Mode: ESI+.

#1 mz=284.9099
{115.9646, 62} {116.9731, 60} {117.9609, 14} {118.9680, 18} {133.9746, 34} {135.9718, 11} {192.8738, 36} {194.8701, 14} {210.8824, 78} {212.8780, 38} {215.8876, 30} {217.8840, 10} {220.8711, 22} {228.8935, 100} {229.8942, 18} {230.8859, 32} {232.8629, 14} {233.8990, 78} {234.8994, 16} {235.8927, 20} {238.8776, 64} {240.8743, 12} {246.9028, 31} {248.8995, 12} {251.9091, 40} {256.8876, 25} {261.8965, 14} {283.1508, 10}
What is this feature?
Likely inorganic or metal-containing ion. (p = 0.80). RT = 11.4 min

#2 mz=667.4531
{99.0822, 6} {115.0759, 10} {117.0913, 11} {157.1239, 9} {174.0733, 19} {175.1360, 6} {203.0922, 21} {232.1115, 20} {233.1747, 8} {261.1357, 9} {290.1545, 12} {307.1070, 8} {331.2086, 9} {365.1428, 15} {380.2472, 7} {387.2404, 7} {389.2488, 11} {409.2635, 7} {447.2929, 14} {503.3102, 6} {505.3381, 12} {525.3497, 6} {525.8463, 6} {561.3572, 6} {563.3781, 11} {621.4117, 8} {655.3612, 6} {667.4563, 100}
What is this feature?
Precursor loses C2H6O to 621.4117. Fragments with one fitting formula: 157.1239 C9H17O2+, 99.0822 C6H11O+. No confident formula. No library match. RT = 11.1 min

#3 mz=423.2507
{115.9635, 5} {134.9825, 10} [C3H4O4P+] {152.9949, 35} [C3H6O5P+] {162.9798, 21} [C4H4O5P+] {180.9892, 100} [C4H6O6P+] {181.9914, 9} {199.0001, 19} {421.2474, 9}
Annotation?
[M+H]+ of C20H39O7P; best candidate, uncertain: dibutyl 2-dibutoxyphosphorylbutanedioate, CCCCOC(=O)CC(C(=O)OCCCC)P(=O)(OCCCC)OCCCC. This scan alone may not settle the call. (p = 0.58). RT = 11.1 min.
Structure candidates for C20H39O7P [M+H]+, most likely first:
  0.58 dibutyl 2-dibutoxyphosphorylbutanedioate, CCCCOC(=O)CC(C(=O)OCCCC)P(=O)(OCCCC)OCCCC
  0.42 none of these

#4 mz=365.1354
{163.0768, 3} [C10H11O2+] {243.1001, 10} {349.1895, 3} {365.1354, 100} [C20H22NaO5+ precursor]
Identity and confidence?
The ion is C20H22NaO5+. This scan alone may not settle the call. (p = 0.92). RT = 10.9 min

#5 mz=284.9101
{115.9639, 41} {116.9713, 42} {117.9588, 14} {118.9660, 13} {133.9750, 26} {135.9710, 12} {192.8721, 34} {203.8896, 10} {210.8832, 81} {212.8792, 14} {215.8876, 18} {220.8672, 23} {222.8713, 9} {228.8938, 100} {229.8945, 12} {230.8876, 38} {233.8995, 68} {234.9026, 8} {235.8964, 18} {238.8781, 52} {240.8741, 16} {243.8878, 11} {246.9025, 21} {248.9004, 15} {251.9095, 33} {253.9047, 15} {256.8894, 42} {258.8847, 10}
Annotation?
Likely inorganic or metal-containing ion. (p = 0.80). RT = 10.9 min

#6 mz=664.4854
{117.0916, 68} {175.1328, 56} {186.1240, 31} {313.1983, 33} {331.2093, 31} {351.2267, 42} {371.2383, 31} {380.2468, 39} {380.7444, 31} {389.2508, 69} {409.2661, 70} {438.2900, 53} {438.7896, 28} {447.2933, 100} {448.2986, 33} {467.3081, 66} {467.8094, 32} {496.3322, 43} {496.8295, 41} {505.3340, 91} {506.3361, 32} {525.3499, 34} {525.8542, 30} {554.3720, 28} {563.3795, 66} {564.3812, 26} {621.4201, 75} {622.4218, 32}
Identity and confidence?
Tentative composition C35H71NO8P+. This ion alone may not settle the call. RT = 11.2 min

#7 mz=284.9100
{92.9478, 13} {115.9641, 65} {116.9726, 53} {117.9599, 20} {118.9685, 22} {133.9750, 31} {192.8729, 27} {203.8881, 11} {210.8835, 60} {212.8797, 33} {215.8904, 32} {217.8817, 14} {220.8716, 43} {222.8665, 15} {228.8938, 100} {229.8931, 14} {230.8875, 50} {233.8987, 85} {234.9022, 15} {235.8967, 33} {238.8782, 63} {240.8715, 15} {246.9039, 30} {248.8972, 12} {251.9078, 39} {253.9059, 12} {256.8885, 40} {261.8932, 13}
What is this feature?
Likely inorganic or metal-containing ion. (p = 0.80). RT = 12.0 min

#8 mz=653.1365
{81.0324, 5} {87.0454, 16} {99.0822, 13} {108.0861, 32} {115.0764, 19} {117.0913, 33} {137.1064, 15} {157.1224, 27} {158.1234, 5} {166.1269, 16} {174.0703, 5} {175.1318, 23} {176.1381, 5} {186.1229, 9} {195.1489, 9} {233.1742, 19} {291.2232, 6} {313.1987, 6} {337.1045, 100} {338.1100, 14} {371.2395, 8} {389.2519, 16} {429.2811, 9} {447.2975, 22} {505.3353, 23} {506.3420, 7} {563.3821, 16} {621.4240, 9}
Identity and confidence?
Fragments with one fitting formula: 99.0822 C6H11O+, 87.0454 C4H7O2+. No confident formula. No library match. RT = 11.2 min

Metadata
Sample origin: Homo sapiens
Acquired on: maXis
Preparation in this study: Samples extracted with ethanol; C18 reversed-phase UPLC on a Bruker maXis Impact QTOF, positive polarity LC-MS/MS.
Material: oral cavity swab
Method: C18 RP-UPLC maXis Impact positive mode
Clinical group: healthy late preterm infant
